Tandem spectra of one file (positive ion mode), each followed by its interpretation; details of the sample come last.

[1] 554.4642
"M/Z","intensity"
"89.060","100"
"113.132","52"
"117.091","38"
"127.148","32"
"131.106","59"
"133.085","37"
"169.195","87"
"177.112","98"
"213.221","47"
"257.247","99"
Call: Likely formula C29H60O8 ([M+NH4]+, ion C29H64NO8+). Class: Organooxygen compounds. RT = 1535 s.
Candidates for C29H60O8 [M+NH4]+, with the chance of each: 0.30 CCCCCCCCCCCCOCCOCCOCCOCCOCCOCCOCCOC(C)C; 0.06 CCCCCCCCCCCCOCCOCCOCCOCCOCCOCCOCCOCCC (in silico); 0.64 other

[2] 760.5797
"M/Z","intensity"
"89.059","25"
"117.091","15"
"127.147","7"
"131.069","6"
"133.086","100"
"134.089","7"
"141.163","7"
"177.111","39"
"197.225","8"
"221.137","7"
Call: [M+NH4]+ of C38H78O13; a weak lead is CCCCCCCCCCCCCCOCCOCCOCCOCCOCCOCCOCCOCCOCCOCCOCCOCCO or something close to it. RT = 1540 s.
Candidates for C38H78O13 [M+NH4]+, with the chance of each: 0.56 CCCCCCCCCCCCCCOCCOCCOCCOCCOCCOCCOCCOCCOCCOCCOCCOCCO; 0.44 other

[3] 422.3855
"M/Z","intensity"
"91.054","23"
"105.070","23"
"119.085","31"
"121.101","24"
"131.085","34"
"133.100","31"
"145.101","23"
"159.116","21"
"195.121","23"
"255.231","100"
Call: Tentative composition C23H52NO5+. The call may need more than this one scan. RT = 1505 s.
Candidates for C23H48O5 [M+NH4]+, with the chance of each: 0.31 2-[2-[2-(2-pentadecoxyethoxy)ethoxy]ethoxy]ethanol, CCCCCCCCCCCCCCCOCCOCCOCCOCCO; 0.69 other

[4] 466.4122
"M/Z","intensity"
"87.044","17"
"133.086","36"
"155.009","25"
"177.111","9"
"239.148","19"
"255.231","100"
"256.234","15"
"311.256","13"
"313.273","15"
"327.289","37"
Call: Small ions: 87.044 C4H7O2+. No formula scored well. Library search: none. RT = 1508 s

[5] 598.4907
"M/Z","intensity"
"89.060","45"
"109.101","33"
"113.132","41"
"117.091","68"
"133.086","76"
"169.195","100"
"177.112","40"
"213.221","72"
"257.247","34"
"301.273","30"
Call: Likely formula C31H64O9 ([M+NH4]+, ion C31H68NO9+). Class: Organooxygen compounds. RT = 1537 s.
Candidates for C31H64O9 [M+NH4]+, with the chance of each: 0.30 CCCCCCCCCCCCOCCOCCOCCOCCOCCOCCOCCOCCOC(C)C; 0.15 CCCCCCCCCCCCOCC(C)OCC(C)OCC(C)OCCOCCOCCOCCOCCO; 0.55 other

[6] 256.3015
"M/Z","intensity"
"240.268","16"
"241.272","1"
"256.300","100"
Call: Ion formula C17H38N+; adduct and structure open. RT = 1136 s.
Candidates for C17H38N [M]+, with the chance of each: 0.16 Trimethyltetradecylammonium, CCCCCCCCCCCCCC[N+](C)(C)C; 0.84 other

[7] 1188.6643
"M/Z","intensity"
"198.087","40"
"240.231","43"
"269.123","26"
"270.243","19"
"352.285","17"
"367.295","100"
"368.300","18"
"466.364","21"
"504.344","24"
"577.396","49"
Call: No formula scored well. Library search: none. RT = 1215 s

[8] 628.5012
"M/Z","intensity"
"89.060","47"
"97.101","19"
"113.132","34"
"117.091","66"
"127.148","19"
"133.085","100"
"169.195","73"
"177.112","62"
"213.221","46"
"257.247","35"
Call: Peaks explained: 257.247 C16H33O2+, 213.221 C14H29O+, 177.112 C8H17O4+, 169.195 C12H25+, 117.091 C6H13O2+, 89.060 C4H9O2+. Likely formula C32H66O10 ([M+NH4]+, ion C32H70NO10+). RT = 1513 s.
Candidates for C32H66O10 [M+NH4]+, with the chance of each: 0.08 CCCCCCCCCCCCOCCOCCOCCOCCOCCOCCOCCOCCOCCOCC; 0.06 CCCCCCCCCCCCOCCOCCOCCOCCOCCOCCOCCOCC(C)OCC(C)O (in silico); 0.04 CCCCCCCCCCCCOCCOCCOCC(C)OCC(C)OCCOCCOCCOCCOCCO (in silico); 0.82 other

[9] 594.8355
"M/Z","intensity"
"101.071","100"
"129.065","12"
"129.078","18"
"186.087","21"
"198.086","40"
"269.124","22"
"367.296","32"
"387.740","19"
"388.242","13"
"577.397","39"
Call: Small ions: 129.065 C5H9N2O2+, 101.071 C4H9N2O+. No formula scored well. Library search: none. RT = 1214 s

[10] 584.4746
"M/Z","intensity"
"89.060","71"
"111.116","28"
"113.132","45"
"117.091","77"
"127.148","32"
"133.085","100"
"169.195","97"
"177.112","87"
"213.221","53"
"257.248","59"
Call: [M+NH4]+ of C30H62O9; a weak lead is CCCCCCCCCCCCCCOCCOCCOCCOCCOCCOCCOCCOCCO or something close to it. Class: Organooxygen compounds. RT = 1516 s.
Candidates for C30H62O9 [M+NH4]+, with the chance of each: 0.50 CCCCCCCCCCCCCCOCCOCCOCCOCCOCCOCCOCCOCCO; 0.04 CCCCCCCOCCOCCOCCOCCOCCOCCOCCOCCOCCCCCCC; 0.04 CCCCCCCCOCCOCCOCCOCCOCCOCCOCCOCCOCCCCCC; 0.42 other

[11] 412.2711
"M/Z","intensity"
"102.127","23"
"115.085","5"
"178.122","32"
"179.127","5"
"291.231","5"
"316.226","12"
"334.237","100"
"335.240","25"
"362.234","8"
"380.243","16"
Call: Mass differences fit CH4O to 380.243. Tentative composition C22H38NO6+. RT = 1264 s

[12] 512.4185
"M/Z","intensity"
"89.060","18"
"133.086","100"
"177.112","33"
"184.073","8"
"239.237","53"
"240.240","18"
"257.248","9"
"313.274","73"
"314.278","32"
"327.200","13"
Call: Small ions: 89.060 C4H9O2+. No formula scored well. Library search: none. RT = 1474 s

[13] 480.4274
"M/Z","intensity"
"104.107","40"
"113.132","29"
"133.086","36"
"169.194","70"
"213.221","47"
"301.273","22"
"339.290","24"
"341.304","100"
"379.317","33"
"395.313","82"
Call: Small ions: 169.194 C12H25+, 113.132 C8H17+, 104.107 C5H14NO+. No formula scored well. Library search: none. RT = 1524 s

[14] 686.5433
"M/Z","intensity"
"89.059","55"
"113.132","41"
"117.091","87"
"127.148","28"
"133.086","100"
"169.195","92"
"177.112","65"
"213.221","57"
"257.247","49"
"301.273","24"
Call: [M+NH4]+ of C35H72O11; a weak lead is CCCCCCCCCCCCCCCOCCOCCOCCOCCOCCOCCOCCOCCOCCOCCO or something close to it. Class: Organooxygen compounds. RT = 1527 s.
Candidates for C35H72O11 [M+NH4]+, with the chance of each: 0.50 CCCCCCCCCCCCCCCOCCOCCOCCOCCOCCOCCOCCOCCOCCOCCO; 0.03 CCCCCCCCOCCOCCOCCOCCOCCOCCOCCOCCOCCOCCOCCCCCCC; 0.47 other

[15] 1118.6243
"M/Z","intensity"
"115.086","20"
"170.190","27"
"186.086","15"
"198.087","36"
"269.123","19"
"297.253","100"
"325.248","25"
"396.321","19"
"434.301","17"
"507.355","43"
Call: Likely formula C51H83N13O15 ([M+H]+, ion C51H84N13O15+). Class: Carboxylic acids and derivatives. RT = 1280 s.
Candidates for C51H83N13O15 [M+H]+, with the chance of each: 0.39 Minutissamide A, CC=C1NC(=O)C(CC(N)=O)NC(=O)C(=CC)NC(=O)C(C(C)C)NC(=O)C(O)C(C(C)CCCCCCCC)NC(=O)C2CCCN2C(=O)C(CC(N)=O)N(C)C(=O)C(C(C)O)NC(=O)C(C)NC(=O)C(CC(N)=O)NC1=O; 0.61 other

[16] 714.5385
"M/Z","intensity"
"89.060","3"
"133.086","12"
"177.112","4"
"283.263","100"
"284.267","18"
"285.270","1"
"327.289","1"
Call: Likely CCCCCCCCCCCCCCCC(=O)OCCOCCOCCOCCOCCOCCOCCOCCOCCOCCO or a close isomer (C36H72O12, [M+NH4]+). Class: Fatty Acyls. RT = 1551 s.
Candidates for C36H72O12 [M+NH4]+, with the chance of each: 0.74 CCCCCCCCCCCCCCCC(=O)OCCOCCOCCOCCOCCOCCOCCOCCOCCOCCO; 0.26 other

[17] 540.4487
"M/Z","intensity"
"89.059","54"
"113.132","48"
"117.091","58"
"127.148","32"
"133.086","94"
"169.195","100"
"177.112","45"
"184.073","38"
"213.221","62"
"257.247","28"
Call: Small ions: 169.195 C12H25+, 127.148 C9H19+, 113.132 C8H17+, 89.059 C4H9O2+. No formula scored well. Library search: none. RT = 1520 s

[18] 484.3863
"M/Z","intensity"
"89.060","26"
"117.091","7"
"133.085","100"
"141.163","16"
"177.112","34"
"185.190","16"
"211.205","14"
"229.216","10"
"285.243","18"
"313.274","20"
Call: [M+NH4]+ of C24H50O8; a weak lead is CCCCCCCCCCOCCOCCOCCOCCOCCOCCOCCO or something close to it. Class: Organooxygen compounds. RT = 1403 s.
Candidates for C24H50O8 [M+NH4]+, with the chance of each: 0.52 CCCCCCCCCCOCCOCCOCCOCCOCCOCCOCCO; 0.04 CC(C)CCCCCCCOCCOCCOCCOCCOCCOCCOCCO; 0.44 other

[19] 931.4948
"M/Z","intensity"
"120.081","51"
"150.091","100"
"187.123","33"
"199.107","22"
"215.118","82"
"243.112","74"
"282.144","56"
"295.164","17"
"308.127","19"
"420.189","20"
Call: Small ions: 120.081 C8H10N+. No formula scored well. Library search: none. RT = 1102 s

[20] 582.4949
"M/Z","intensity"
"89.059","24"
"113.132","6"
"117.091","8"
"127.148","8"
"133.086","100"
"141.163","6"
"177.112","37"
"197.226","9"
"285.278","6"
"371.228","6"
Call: Tentative composition C31H68NO8+. Class: Organooxygen compounds. RT = 1541 s.
Candidates for C31H64O8 [M+NH4]+, with the chance of each: 0.14 CCCCCCCCCCCCCCCCCOCCOCCOCCOCCOCCOCCOCCO; 0.86 other

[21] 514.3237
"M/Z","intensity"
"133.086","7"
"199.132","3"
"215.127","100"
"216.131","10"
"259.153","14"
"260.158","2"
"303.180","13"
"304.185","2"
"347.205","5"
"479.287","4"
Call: Likely formula C23H44O11 ([M+NH4]+, ion C23H48NO11+). RT = 999 s.
Candidates for C23H44O11 [M+NH4]+, with the chance of each: 0.15 O=C(O)CCCCCCCC(=O)OCCOCCOCCOCCOCCOCCOCCO (in silico); 0.07 O=C(CCCCCCCC(=O)OCCOCCOCCOCCO)OCCOCCOCCO (in silico); 0.78 other

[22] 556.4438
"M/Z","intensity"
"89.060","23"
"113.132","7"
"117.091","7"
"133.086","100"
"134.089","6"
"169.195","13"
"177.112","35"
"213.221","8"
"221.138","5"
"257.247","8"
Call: Main product ions: 257.247 C16H33O2+, 213.221 C14H29O+, 177.112 C8H17O4+, 169.195 C12H25+, 117.091 C6H13O2+, 89.060 C4H9O2+. [M+NH4]+ of C28H58O9; a weak lead is Octaethylene glycol monododecyl ether, CCCCCCCCCCCCOCCOCCOCCOCCOCCOCCOCCOCCO or something close to it. Class: Organooxygen compounds. RT = 1482 s.
Candidates for C28H58O9 [M+NH4]+, with the chance of each: 0.68 Octaethylene glycol monododecyl ether, CCCCCCCCCCCCOCCOCCOCCOCCOCCOCCOCCOCCO; 0.32 other

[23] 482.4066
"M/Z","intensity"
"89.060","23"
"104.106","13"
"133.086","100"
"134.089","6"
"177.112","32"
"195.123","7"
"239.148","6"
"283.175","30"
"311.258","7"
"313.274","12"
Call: Likely formula C25H52O7 ([M+NH4]+, ion C25H56NO7+). RT = 1510 s.
Candidates for C25H52O7 [M+NH4]+, with the chance of each: 0.24 CCCCCCCCCCCCCOCCOCCOCCOCCOCCOCCO; 0.08 CCCCCCCCCCCC(C)OCCOCCOCCOCCOCCOCCO (in silico); 0.68 other

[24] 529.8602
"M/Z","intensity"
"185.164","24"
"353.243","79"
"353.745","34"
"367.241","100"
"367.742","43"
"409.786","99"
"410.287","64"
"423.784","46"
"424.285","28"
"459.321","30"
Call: No formula scored well. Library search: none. RT = 1184 s

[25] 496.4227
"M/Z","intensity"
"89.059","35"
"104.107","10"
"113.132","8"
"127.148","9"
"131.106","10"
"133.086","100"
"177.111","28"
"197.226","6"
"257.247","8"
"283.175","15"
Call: [M+NH4]+ of C26H54O7; a weak lead is 3,6,9,12,15,18-Hexaoxadotriacontan-1-ol, CCCCCCCCCCCCCCOCCOCCOCCOCCOCCOCCO or something close to it. RT = 1546 s.
Candidates for C26H54O7 [M+NH4]+, with the chance of each: 0.51 3,6,9,12,15,18-Hexaoxadotriacontan-1-ol, CCCCCCCCCCCCCCOCCOCCOCCOCCOCCOCCO; 0.49 other

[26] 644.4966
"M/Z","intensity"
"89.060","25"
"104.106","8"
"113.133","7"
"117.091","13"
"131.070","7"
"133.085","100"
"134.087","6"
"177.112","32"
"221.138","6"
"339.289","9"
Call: Main product ions: 339.289 C21H39O3+, 221.138 C10H21O5+, 177.112 C8H17O4+, 131.070 C6H11O3+, 117.091 C6H13O2+, 89.060 C4H9O2+. [M+NH4]+ of C32H66O11; a weak lead is CCCCCCCCCCCCOCCOCCOCCOCCOCCOCCOCCOCCOCCOCCO or something close to it. RT = 1486 s.
Candidates for C32H66O11 [M+NH4]+, with the chance of each: 0.66 CCCCCCCCCCCCOCCOCCOCCOCCOCCOCCOCCOCCOCCOCCO; 0.34 other

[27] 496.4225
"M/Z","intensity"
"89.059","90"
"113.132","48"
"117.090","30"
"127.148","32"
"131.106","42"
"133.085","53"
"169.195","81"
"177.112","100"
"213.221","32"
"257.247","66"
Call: Tentative composition C26H58NO7+. Class: Organooxygen compounds. RT = 1521 s

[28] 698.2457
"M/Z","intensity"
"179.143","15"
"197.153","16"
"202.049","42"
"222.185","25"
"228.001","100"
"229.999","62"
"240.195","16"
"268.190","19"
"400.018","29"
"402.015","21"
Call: Tentative composition C35H45BrN3O7+. RT = 1278 s

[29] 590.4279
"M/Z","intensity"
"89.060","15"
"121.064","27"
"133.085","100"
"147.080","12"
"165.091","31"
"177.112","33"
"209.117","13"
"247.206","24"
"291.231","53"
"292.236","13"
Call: Peaks explained: 291.231 C19H31O2+, 165.091 C10H13O2+. [M+NH4]+ of C31H56O9; a weak lead is CCCCCCCCCc1ccc(OCCOCCOCCOCCOCCOCCOCCOCCO)cc1 or something close to it. RT = 1461 s.
Candidates for C31H56O9 [M+NH4]+, with the chance of each: 0.19 CCCCCCC(C)(C)c1ccc(OCCOCCOCCOCCOCCOCCOCCOCCO)cc1; 0.19 CCCCCCCCCc1ccc(OCCOCCOCCOCCOCCOCCOCCOCCO)cc1; 0.62 other

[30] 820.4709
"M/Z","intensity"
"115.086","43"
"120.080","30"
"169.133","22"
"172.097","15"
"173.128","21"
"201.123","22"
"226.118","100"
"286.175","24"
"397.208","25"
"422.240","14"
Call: Small ions: 120.080 C8H10N+, 115.086 C5H11N2O+. No formula scored well. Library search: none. RT = 1393 s

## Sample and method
Source given for the study: freshwater phytoplankton environmental sample
MS platform: impact
Sample metadata: method: C18 reversed-phase, ESI positive, Bruker Impact HD QTOF; extract: 75% methanol in water; material: plankton net biomass from pond surface water; setting: eutrophic fishpond
Data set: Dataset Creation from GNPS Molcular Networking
